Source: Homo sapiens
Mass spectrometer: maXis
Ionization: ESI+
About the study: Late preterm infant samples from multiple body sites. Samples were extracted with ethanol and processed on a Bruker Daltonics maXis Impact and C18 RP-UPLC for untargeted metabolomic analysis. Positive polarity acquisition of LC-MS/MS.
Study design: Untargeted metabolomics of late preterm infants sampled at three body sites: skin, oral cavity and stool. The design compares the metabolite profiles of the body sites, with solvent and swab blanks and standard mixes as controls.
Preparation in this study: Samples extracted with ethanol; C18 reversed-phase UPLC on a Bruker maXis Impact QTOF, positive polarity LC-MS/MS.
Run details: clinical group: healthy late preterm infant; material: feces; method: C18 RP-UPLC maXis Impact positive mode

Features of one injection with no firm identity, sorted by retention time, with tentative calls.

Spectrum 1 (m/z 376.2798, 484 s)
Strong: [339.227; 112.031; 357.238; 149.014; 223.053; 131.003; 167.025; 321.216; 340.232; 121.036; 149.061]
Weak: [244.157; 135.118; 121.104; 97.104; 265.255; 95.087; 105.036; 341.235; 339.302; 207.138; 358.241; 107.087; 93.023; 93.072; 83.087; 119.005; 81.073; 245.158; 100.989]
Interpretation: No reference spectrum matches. Formula: undetermined. Small ions: 135.118 C10H15+, 95.087 C7H11+.

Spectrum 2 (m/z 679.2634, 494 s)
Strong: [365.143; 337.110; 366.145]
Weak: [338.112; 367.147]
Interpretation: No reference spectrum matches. Formula candidates: C33H43O15+ (score 0.25, explains 100%).

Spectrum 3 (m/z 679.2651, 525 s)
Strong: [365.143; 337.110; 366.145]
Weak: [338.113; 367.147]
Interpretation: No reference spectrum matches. Formula candidates: C33H43O15+ (score 0.17, explains 100%).

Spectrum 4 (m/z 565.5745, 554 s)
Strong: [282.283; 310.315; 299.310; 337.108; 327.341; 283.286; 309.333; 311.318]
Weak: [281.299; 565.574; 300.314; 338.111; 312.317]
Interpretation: Tentative composition C36H73N2O2+. A better scan would help confirm this. Some main peaks are unassigned, so the spectrum may be mixed.

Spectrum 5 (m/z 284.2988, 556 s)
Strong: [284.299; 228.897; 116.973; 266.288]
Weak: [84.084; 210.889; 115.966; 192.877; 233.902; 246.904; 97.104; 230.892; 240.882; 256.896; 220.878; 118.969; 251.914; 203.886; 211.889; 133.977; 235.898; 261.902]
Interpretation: Tentative composition C18H38NO+.

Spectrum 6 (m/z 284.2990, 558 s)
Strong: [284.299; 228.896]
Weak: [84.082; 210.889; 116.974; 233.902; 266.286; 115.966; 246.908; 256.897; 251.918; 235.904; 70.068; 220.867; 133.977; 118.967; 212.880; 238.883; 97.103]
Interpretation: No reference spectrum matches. Formula: undetermined. Small ions: 97.103 C7H13+, 84.082 C5H10N+. Often a marker: 84.082 (lysine or pipecolate immonium); isomers are possible.

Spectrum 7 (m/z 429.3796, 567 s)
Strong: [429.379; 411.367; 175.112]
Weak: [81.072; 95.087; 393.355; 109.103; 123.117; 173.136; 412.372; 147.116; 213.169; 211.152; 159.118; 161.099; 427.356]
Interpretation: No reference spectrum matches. Formula: undetermined. Losses from the precursor: H2O to 411.367. Small ions: 95.087 C7H11+, 81.072 C6H9+.

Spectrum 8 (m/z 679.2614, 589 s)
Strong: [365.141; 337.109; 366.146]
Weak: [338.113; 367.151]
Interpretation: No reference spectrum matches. Formula candidates: C33H43O15+ (score 0.41, explains 100%).

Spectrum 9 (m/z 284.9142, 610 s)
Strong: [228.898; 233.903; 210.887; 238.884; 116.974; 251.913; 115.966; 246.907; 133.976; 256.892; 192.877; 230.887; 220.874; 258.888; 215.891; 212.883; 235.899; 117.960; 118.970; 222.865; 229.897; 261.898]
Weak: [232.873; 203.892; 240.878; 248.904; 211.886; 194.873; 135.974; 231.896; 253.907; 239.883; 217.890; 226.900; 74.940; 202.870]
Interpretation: Likely inorganic or metal-containing ion.

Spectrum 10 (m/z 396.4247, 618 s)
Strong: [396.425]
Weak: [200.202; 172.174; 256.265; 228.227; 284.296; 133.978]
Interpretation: Tentative composition C26H54NO+.
Possible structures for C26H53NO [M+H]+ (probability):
N-hexadecyldecanamide, CCCCCCCCCCCCCCCCNC(=O)CCCCCCCCC (11%)
N-octyloctadecanamide, CCCCCCCCCCCCCCCCCC(=O)NCCCCCCCC (5%)
none of these (84%)
Peak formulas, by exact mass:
m/z 200.202 C12H26NO+
m/z 256.265 C16H34NO+
m/z 284.296 C18H38NO+
m/z 396.425 C26H54NO+ (precursor)

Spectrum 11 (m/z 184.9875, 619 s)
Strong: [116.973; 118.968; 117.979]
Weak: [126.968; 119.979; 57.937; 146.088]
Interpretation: Likely inorganic or metal-containing ion.

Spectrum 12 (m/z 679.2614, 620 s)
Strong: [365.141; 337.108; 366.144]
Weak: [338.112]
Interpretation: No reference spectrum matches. Formula candidates: C33H43O15+ (score 0.49, explains 96%).

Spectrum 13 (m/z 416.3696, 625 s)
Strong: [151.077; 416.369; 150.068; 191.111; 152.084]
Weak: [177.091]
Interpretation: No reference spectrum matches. Formula candidates: C24H50NO4+ (score 0.13, explains 84%).

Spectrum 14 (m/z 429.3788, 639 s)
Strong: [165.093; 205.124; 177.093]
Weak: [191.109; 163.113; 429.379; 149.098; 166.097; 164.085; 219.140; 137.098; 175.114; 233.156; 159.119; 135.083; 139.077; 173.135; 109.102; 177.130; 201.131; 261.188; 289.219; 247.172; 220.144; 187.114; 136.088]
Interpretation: Tentative composition C29H49O2+. Likely class: Prenol lipids.
Possible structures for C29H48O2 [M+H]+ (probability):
C=C(C)CCCC(C)CCCC(C)CCCC1(C)CCc2c(C)c(O)c(C)c(C)c2O1 (24%)
none of these (76%)
Peak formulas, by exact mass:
m/z 137.098 C9H13O+
m/z 163.113 C11H15O+
m/z 165.093 C10H13O2+
m/z 175.114 C12H15O+
m/z 177.093 C11H13O2+
m/z 191.109 C12H15O2+
m/z 205.124 C13H17O2+
m/z 219.140 C14H19O2+

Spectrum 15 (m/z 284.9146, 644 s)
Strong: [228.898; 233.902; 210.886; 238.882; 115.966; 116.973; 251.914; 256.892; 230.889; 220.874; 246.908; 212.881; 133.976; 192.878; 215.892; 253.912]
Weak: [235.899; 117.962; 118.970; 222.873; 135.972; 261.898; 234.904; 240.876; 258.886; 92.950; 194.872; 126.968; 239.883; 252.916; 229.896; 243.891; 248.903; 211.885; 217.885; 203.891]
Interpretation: Likely inorganic or metal-containing ion.

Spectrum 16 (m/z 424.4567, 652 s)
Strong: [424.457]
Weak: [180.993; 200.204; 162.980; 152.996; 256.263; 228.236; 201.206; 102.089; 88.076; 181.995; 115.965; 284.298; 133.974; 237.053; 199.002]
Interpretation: Tentative composition C28H58NO+. A better scan would help confirm this.
